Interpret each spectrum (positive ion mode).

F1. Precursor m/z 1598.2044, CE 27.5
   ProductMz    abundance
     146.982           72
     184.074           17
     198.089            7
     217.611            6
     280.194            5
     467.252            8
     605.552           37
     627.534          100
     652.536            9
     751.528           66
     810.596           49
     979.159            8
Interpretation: Ion formula C88H172N2NaO16P2+; adduct and structure open. Another ion of the same compound would help confirm this. Some main peaks are unassigned, so the spectrum may be mixed. Eluted at 765 s.

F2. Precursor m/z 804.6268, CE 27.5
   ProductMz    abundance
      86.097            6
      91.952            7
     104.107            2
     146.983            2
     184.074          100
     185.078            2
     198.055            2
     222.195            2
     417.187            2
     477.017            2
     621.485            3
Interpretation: Tentatively the lipid PC 37:1 (C45H88NO8P, [M+H]+). What was isolated is the M+2 isotope of that ion. Eluted at 765 s.

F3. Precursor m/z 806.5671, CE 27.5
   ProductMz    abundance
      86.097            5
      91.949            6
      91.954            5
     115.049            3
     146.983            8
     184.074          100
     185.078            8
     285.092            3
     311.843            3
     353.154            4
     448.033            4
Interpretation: Probably PC 38:6, C46H80NO8P, as [M+H]+. Eluted at 765 s.
Peak formulas, by exact mass: 184.074 C5H15NO4P+ | 86.097 C5H12N+

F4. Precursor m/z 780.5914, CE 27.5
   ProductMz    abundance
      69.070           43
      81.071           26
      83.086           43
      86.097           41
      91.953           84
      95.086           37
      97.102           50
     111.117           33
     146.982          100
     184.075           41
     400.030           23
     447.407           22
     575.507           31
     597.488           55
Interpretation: Fragments with one fitting formula: 111.117 C8H15+, 97.102 C7H13+, 95.086 C7H11+, 86.097 C5H12N+, 83.086 C6H11+, 81.071 C6H9+, 69.070 C5H9+. Eluted at 765 s.

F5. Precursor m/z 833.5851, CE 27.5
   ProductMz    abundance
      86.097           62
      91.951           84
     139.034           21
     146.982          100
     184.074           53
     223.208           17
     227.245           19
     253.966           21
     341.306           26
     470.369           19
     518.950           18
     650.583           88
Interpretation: Probably PC 38:4, C46H84NO8P, as [M+Na]+. What was isolated is the M+1 isotope of that ion. Eluted at 765 s.

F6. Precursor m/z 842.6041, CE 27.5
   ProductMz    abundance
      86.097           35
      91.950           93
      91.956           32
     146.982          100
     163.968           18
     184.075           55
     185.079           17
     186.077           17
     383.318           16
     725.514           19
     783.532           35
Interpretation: Ion C48H86NNaO7P+, likely [M+Na]+ of C48H86NO7P; structure open. Likely class: Glycerophospholipids. Eluted at 765 s.
Peak formulas, by exact mass: 783.532 C45H77NaO7P+ loss of C3H9N | 725.514 C42H73NNaO5P+• | 383.318 C23H43O4+ | 146.982 C2H5NaO4P+ | 86.097 C5H12N+

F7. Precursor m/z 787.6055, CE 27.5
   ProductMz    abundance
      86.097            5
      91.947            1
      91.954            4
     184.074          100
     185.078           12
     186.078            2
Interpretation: Best ion formula, uncertain: C44H85NO8P+. What was isolated is the M+1 isotope of that ion. Eluted at 768 s.

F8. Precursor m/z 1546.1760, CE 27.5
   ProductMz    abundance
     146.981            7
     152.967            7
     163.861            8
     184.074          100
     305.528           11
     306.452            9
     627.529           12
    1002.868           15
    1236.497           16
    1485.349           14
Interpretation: Probably PC 34:0, C42H84NO8P, as [2M+Na]+. Another ion of the same compound would help confirm this. Eluted at 769 s.

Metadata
Mass spectrometer: Thermo Q Exactive Orbitrap
Run type: pooled QC
Sample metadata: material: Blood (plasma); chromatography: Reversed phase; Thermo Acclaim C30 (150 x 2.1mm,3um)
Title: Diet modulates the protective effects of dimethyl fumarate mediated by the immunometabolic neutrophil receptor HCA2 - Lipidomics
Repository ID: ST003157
